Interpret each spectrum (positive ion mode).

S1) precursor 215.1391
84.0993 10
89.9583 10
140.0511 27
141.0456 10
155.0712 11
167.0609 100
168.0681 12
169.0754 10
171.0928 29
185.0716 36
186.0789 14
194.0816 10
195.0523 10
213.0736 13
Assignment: No formula scored well. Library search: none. Observed at 186 s.

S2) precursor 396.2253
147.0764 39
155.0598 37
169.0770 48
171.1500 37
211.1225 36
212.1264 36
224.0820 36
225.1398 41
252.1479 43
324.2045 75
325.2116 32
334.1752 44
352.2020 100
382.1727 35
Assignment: No formula scored well. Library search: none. Observed at 257 s.

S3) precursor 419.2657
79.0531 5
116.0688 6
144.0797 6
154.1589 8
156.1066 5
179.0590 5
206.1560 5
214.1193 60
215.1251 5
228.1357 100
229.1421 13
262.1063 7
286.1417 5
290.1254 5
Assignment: Fragments with one fitting formula: 154.1589 C10H20N+, 116.0688 C5H10NO2+. No formula scored well. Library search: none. Observed at 290 s.

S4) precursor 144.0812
72.0640 11
89.0446 11
90.0466 22
91.0536 20 C7H7+
93.0573 15
115.0548 100 C9H7+
116.0576 27
117.0603 45
127.0518 15
128.0484 36 C9H6N+
129.0630 11
141.0589 13
142.0683 21
144.0801 76 C10H10N+ precursor
Assignment: Ion formula C10H10N+; adduct and structure open. This scan alone may not settle the call. Observed at 291 s.

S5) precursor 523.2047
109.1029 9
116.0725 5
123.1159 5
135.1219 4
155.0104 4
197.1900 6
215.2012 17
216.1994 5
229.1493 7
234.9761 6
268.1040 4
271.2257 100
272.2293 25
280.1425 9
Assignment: Fragments with one fitting formula: 116.0725 C5H10NO2+, 109.1029 C8H13+. No formula scored well. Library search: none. Observed at 316 s.

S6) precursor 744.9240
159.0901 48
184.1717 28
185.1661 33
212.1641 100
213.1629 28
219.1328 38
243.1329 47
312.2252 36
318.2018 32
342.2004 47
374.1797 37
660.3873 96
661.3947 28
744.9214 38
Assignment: No formula scored well. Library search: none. Observed at 323 s.

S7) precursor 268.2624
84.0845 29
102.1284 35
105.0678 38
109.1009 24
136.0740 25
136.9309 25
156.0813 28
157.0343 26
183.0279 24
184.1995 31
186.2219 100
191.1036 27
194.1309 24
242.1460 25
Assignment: Fragments with one fitting formula: 102.1284 C6H16N+. No formula scored well. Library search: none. Observed at 375 s.

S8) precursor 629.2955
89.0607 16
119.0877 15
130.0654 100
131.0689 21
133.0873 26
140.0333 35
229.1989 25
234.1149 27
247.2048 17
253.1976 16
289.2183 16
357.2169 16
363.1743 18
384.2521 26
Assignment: Fragments with one fitting formula: 89.0607 C4H9O2+. Possible markers: 89.0607 (polyethylene glycol unit). No formula scored well. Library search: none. Observed at 417 s.

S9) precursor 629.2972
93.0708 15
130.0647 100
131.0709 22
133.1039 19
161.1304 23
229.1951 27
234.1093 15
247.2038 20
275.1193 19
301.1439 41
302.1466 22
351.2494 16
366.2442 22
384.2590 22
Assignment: Fragments with one fitting formula: 93.0708 C7H9+. No formula scored well. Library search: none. Observed at 493 s.

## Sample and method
Source given for the study: environmental samples
Mass spectrometer: maXis
Preparation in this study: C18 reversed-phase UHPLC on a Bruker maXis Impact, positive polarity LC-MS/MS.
Setting: cave
Material: bacterial isolate
Study: Cave Bacteria Metabolic Profiling
